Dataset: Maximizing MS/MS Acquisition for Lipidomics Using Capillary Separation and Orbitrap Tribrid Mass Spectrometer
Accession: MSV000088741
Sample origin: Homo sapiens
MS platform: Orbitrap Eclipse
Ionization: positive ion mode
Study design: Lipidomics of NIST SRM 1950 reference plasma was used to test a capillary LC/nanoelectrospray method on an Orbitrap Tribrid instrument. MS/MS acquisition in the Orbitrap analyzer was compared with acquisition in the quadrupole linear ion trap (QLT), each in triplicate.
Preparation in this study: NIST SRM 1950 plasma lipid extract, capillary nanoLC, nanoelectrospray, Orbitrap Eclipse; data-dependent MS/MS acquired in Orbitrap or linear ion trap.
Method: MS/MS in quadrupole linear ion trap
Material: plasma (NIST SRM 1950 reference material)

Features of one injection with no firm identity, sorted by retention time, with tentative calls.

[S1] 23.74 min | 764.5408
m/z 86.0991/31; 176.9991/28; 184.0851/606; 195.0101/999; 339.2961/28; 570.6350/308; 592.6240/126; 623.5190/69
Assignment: Ion formula probably C40H79NO10P+. This scan alone may not settle the call. Some main peaks are unassigned, so the spectrum may be mixed.

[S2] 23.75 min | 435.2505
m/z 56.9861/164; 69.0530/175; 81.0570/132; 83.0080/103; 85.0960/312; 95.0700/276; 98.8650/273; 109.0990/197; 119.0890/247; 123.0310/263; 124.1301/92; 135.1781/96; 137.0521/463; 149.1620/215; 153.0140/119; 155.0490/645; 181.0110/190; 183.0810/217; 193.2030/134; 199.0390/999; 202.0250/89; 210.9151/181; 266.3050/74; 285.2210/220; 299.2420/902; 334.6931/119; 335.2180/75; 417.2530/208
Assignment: Ion formula probably C26H36NaO4+.

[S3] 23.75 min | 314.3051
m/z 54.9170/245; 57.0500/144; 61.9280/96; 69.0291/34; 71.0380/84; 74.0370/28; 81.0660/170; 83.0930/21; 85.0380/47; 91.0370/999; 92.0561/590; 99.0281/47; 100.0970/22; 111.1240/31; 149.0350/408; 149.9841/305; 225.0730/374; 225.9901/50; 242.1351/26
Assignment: Ion formula probably C19H40NO2+. Some main peaks are unassigned, so the spectrum may be mixed.

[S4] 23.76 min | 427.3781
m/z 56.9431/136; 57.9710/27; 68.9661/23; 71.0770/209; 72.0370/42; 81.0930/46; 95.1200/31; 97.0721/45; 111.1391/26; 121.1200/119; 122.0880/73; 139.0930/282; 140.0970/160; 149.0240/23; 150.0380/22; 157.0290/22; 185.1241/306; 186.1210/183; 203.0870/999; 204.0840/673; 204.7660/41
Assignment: Composition C26H51O4+; not identified further. This scan alone may not settle the call. Some main peaks are unassigned, so the spectrum may be mixed.

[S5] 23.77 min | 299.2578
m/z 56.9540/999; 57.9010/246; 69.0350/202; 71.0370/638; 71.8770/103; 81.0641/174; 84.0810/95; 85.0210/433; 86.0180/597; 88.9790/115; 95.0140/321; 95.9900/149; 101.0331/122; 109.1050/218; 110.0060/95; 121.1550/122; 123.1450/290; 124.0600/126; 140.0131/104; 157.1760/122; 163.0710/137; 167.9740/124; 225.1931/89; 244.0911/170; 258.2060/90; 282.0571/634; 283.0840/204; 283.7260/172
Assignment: Ion formula probably C18H35O3+. Some main peaks are unassigned, so the spectrum may be mixed.

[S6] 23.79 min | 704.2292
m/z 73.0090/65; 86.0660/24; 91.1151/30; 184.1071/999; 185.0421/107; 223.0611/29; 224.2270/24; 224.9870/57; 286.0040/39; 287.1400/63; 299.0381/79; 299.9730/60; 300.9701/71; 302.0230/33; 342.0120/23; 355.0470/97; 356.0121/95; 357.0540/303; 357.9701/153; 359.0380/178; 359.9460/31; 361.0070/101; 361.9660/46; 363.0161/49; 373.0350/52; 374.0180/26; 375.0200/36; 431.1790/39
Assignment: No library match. Ranked ion formulas (unconfirmed): C28H44NNaO16P+, score 0.13.

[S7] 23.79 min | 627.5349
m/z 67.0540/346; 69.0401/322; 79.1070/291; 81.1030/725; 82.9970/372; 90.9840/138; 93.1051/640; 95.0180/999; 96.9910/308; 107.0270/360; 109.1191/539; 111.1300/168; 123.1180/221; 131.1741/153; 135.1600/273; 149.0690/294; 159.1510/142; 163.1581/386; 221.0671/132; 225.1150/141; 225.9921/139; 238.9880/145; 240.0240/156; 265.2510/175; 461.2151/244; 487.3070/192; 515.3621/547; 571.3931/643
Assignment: Ion formula probably C41H71O4+.

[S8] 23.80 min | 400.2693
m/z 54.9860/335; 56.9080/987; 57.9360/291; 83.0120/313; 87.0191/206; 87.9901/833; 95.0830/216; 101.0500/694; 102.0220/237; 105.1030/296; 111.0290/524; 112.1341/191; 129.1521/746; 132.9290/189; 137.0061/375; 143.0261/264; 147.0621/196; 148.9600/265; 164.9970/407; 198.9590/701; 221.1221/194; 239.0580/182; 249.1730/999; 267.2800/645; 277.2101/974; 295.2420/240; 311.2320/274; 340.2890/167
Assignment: Ion formula probably C21H38NO6+. Some main peaks are unassigned, so the spectrum may be mixed.

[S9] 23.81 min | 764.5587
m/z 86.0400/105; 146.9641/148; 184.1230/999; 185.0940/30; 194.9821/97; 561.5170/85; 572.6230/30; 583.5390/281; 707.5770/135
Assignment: Ion formula probably C44H79NO7P+.

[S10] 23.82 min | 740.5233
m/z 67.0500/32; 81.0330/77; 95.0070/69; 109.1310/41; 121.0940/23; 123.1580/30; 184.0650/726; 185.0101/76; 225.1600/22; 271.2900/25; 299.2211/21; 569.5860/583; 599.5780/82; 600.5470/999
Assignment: Ion formula probably C41H75NO8P+.
Peak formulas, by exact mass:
  81.0330: C5H5O+

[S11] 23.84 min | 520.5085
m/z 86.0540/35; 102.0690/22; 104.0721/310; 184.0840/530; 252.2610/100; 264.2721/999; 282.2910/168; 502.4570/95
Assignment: Ion formula probably C34H66NO2+. Some main peaks are unassigned, so the spectrum may be mixed.

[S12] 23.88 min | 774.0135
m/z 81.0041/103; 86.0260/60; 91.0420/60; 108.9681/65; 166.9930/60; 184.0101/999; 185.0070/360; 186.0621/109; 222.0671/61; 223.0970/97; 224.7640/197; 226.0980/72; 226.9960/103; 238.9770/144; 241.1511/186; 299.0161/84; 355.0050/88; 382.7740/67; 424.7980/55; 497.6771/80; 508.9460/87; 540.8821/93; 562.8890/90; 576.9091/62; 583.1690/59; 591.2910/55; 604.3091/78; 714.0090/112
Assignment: Ion formula probably C29H21ClN7O11S3+.
Peak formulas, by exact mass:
  714.0090: C27H17ClN7O11S2+
  186.0621: C5H8N5O3+
  108.9681: C2H2ClO3+
Structure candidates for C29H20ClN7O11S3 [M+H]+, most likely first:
  23% Cibacron Blue, Nc1c(S(=O)(=O)O)cc(Nc2ccc(Nc3nc(Cl)nc(Nc4ccccc4S(=O)(=O)O)n3)c(S(=O)(=O)O)c2)c2c1C(=O)c1ccccc1C2=O
  4% Reactive Blue 2, Nc1c(S(=O)(=O)O)cc(Nc2ccc(Nc3nc(Cl)nc(Nc4cccc(S(=O)(=O)O)c4)n3)c(S(=O)(=O)O)c2)c2c1C(=O)c1ccccc1C2=O
  73% not listed

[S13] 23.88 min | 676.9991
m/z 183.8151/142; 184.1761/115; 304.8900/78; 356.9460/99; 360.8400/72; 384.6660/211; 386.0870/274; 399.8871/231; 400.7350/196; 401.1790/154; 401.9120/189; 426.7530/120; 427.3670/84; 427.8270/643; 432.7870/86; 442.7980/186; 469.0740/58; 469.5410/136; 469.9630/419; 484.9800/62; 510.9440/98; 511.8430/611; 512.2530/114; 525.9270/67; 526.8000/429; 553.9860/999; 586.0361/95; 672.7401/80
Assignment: Reads as inorganic or metal-containing ion.

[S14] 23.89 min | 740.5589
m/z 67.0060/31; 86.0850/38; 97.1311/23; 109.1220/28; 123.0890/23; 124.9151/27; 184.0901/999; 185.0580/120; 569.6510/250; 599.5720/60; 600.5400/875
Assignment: Composition C42H79NO7P+; not identified further. This scan alone may not settle the call.

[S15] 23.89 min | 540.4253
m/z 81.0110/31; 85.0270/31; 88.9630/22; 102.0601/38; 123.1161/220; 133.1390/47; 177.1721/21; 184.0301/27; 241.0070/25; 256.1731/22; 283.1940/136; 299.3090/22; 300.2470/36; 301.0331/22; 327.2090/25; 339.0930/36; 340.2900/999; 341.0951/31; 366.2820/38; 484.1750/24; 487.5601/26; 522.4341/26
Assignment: Ion formula probably C31H58NO6+.

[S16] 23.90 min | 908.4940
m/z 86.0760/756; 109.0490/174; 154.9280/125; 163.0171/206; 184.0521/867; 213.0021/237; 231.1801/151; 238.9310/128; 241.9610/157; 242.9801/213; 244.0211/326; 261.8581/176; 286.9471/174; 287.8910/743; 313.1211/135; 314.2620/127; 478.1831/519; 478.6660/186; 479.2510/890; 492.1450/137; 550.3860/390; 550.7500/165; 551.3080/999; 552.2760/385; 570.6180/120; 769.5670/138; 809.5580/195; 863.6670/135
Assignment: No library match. No formula scored well.

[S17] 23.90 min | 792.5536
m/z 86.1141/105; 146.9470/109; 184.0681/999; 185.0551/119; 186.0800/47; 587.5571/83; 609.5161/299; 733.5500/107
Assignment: Ion formula probably C45H79NO8P+. Some main peaks are unassigned, so the spectrum may be mixed.

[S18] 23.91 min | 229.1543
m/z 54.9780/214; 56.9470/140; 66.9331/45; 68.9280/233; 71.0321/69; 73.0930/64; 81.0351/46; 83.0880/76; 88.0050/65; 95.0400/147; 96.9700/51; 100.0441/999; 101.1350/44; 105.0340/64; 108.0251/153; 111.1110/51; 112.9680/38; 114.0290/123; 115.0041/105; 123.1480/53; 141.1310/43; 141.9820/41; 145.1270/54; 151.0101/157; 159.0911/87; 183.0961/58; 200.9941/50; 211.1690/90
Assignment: Ion formula probably C11H21N2O3+. This scan alone may not settle the call. Some main peaks are unassigned, so the spectrum may be mixed.

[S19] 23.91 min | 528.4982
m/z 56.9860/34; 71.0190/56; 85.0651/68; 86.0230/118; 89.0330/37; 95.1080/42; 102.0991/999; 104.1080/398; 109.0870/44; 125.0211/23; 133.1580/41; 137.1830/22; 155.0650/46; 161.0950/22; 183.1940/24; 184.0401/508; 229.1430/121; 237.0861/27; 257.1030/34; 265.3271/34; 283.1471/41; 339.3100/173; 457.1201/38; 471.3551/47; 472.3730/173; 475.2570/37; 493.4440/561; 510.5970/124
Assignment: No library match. No formula scored well.
